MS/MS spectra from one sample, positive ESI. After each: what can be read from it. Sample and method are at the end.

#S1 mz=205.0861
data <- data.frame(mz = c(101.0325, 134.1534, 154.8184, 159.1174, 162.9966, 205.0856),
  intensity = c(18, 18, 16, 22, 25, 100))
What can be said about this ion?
Best ion formula, uncertain: C12H13O3+. Eluted at 26.2 min.

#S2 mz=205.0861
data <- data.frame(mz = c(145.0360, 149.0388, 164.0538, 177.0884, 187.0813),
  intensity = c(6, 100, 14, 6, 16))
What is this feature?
Best ion formula, uncertain: C12H13O3+. Eluted at 26.2 min.

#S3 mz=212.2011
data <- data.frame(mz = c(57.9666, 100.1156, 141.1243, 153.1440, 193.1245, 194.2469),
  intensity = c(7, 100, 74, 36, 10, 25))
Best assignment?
Best ion formula, uncertain: C13H26NO+. Eluted at 26.2 min.

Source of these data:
Acquired on: LTQ Velos ETD
Sample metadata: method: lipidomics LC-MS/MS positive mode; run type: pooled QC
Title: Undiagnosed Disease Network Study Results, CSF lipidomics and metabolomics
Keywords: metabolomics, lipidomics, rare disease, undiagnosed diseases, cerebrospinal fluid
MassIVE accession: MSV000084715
